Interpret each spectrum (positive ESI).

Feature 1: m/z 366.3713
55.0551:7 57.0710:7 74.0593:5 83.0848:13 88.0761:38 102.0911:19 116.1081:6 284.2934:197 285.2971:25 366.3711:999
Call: Likely N-cyclohexyloctadecanamide, CCCCCCCCCCCCCCCCCC(=O)NC1CCCCC1 or a close isomer (C24H47NO, [M+H]+). Likely class: Fatty Acyls. Eluted at 13.2 min.
Peaks:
83.0848: C6H11+
88.0761: C4H10NO+
102.0911: C5H12NO+
284.2934: C18H38NO+
366.3711: precursor
Possible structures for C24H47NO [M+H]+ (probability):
N-cyclohexyloctadecanamide, CCCCCCCCCCCCCCCCCC(=O)NC1CCCCC1: 78%
something else: 22%

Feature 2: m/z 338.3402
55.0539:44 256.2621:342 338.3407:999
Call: [M+H]+ of C22H43NO; a weak lead is N-cyclohexylhexadecanamide, CCCCCCCCCCCCCCCC(=O)NC1CCCCC1 or something close to it. Eluted at 11.9 min.
Peaks:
55.0539: C4H7+
256.2621: C16H34NO+
338.3407: precursor
Possible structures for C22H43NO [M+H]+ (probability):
N-cyclohexylhexadecanamide, CCCCCCCCCCCCCCCC(=O)NC1CCCCC1: 62%
something else: 38%

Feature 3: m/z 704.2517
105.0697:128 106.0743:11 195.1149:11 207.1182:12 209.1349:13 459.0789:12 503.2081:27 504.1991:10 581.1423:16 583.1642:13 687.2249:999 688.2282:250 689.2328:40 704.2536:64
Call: Neutral losses: NH3 to 687.2249. Tentative formulas, best first: C38H39N3NaO9+, score 0.51. Under C38H39N3NaO9+: fragment formulas: 687.2249 C38H36N2NaO9+, 105.0697 C8H9+. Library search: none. Eluted at 12.1 min.

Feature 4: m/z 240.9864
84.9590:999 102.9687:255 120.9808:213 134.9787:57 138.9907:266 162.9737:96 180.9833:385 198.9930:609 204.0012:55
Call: Reads as inorganic or metal-containing ion. Eluted at 13.5 min.

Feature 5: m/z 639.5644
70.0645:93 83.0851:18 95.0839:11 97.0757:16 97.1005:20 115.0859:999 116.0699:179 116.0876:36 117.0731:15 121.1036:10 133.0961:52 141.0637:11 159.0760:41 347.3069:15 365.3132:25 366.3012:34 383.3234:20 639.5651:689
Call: Ion C38H75N2O5+, likely [M+H]+ of C38H74N2O5; structure open. Likely class: Carboxylic acids and derivatives. Eluted at 11.8 min.
Peaks:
70.0645: C4H8N+
115.0859: C5H11N2O+
116.0699: C5H10NO2+
133.0961: C5H13N2O2+
159.0760: C6H11N2O3+
639.5651: precursor
Possible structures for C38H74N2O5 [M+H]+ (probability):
CCCCCCCCCCCCCCCCC(=O)OC(CCCCCCCCCCCCC)CC(=O)NC(CCCN)C(=O)O (in silico): 8%
CCCCCCCCCCCCCCCCC(=O)OC(CCCCCCCC)CCCCCCC(=O)NC(CCCN)C(=O)O: 3%
CC(C)CCCCCCCCCCCCCC(=O)OC(CCCCCCCCCCC(C)C)CC(=O)NC(CCCN)C(=O)O (in silico): 3%
something else: 86%

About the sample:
Species: Streptomyces coelicolor
Mass spectrometer: ESI-qQTOF Impact II
Genotype: heterologous expression of epn/tmc cluster
Method: positive mode LC-MS/MS
Medium: A1 medium
Extract: ethyl acetate crude extract
Strain: M1146-epn/tmc
Title: Streptomyces sp. BRA-346 HeterologousExpression
